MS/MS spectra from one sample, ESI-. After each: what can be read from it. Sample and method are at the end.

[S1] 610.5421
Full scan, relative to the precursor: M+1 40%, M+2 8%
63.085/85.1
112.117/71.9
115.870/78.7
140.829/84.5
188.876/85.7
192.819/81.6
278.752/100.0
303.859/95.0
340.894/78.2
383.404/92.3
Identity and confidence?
Reads as inorganic or metal-containing ion. Estimated probability 0.65. Retention time: 15.5 min.

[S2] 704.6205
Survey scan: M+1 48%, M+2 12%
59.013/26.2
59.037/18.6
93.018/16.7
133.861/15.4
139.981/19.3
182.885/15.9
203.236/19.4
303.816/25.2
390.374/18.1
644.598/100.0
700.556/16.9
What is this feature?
Composition C44H82NO5-; not identified further. A better scan would help confirm this. Retention time: 15.6 min.

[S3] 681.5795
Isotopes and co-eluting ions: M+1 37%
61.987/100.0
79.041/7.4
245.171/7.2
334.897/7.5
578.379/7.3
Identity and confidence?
Reads as inorganic or metal-containing ion. Estimated probability 0.65. Retention time: 15.6 min.

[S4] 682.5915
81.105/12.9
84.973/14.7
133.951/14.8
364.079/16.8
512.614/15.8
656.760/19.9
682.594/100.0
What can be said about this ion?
Reads as inorganic or metal-containing ion. Estimated probability 0.65. Retention time: 16.1 min.

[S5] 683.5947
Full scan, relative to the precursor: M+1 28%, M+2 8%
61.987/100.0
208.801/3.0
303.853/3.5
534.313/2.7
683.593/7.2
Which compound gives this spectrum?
Reads as inorganic or metal-containing ion. Estimated probability 0.65. Retention time: 16.1 min.

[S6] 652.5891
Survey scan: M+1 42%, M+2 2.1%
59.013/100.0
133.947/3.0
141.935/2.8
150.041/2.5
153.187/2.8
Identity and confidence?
Ion formula probably C40H78NO5-. Retention time: 16.1 min.

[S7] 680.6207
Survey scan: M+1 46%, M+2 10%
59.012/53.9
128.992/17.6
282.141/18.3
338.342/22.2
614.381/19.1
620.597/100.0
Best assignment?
Ion formula probably C42H82NO5-. Retention time: 16.1 min.

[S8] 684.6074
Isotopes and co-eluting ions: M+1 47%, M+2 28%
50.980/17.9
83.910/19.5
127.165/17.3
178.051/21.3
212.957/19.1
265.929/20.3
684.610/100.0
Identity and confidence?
Reads as inorganic or metal-containing ion. Estimated probability 0.65. Retention time: 16.6 min.

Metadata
Species: Mus musculus
Mass spectrometer: Thermo Q Exactive HF hybrid Orbitrap
This injection: treatment: vehicle; material: Cultured cells; chromatography: HILIC; WatersTM CSH-C18 (2.1 x100 mm, 1.7 μm); vehicle: Vehicle
Study: Targeting Pancreatic Cancer Metabolic Dependencies through Glutamine Antagonism (Lipidomics mus musculus)
Accession: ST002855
